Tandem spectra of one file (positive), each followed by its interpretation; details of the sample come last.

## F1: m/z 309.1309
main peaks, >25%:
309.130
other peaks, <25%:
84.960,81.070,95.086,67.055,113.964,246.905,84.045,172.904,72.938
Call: Best ion formula, uncertain: C12H17N6O4+. Another ion of the same compound would help confirm this. Elutes at 373 s.

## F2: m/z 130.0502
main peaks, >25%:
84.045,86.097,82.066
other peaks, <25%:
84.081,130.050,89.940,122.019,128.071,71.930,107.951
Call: Likely Pyroglutamic acid, O=C1CCC(C(=O)O)N1 or a close isomer (C5H7NO3, [M+H]+). Elutes at 373 s.

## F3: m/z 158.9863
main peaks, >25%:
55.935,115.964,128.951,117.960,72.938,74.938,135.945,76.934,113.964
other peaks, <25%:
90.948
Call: Likely inorganic or metal-containing ion. Elutes at 374 s.

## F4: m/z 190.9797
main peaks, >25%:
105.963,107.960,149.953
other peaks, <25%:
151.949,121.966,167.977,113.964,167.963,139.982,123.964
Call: Likely inorganic or metal-containing ion. Elutes at 375 s.

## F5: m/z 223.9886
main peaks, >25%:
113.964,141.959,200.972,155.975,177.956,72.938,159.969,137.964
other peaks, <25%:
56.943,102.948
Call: Likely inorganic or metal-containing ion. Elutes at 375 s.

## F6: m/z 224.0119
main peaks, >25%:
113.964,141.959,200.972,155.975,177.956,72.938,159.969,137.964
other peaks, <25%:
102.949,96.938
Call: Likely inorganic or metal-containing ion. Elutes at 375 s.

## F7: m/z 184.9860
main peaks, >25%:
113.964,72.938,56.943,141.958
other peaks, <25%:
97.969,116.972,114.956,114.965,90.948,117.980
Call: Likely inorganic or metal-containing ion. Elutes at 376 s.

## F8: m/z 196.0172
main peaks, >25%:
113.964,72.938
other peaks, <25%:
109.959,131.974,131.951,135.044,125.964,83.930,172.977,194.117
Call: Likely inorganic or metal-containing ion. Elutes at 377 s.

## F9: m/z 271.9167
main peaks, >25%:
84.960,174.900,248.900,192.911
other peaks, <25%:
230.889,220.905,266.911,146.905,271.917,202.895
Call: Likely inorganic or metal-containing ion. Elutes at 377 s.

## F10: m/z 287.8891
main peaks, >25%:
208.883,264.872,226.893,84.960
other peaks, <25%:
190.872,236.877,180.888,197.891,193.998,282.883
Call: Likely inorganic or metal-containing ion. Elutes at 377 s.

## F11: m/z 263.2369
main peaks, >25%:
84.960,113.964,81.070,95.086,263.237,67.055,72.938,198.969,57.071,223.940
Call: The ion is C18H31O+. Elutes at 377 s.
Assigned peaks: 263.237 C18H31O+ (precursor); 95.086 C7H11+; 81.070 C6H9+; 67.055 C5H7+; 57.071 C4H9+

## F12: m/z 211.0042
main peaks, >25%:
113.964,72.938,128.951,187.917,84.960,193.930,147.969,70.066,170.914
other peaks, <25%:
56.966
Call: Likely inorganic or metal-containing ion. Elutes at 377 s.

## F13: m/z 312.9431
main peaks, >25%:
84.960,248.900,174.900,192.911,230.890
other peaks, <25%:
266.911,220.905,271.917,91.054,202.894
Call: Likely inorganic or metal-containing ion. Elutes at 378 s.

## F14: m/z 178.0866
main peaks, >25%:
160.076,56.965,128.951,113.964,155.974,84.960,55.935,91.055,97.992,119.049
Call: Best ion formula, uncertain: C10H12NO2+. Some main peaks are unassigned, so the spectrum may be mixed. Elutes at 378 s.

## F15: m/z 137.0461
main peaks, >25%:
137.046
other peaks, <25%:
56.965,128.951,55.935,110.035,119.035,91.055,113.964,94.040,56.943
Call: The ion is C5H5N4O+. Elutes at 379 s.

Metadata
Sample origin: Mus musculus
MS platform: Q Exactive Plus
Study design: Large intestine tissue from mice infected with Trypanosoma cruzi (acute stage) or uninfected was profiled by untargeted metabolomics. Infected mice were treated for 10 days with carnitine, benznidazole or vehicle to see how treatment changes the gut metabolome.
Sample: material: large intestine tissue; health: acute Chagas disease (T. cruzi infected); intestine segment position: C; treatment: benznidazole; time: 10 days of treatment
Data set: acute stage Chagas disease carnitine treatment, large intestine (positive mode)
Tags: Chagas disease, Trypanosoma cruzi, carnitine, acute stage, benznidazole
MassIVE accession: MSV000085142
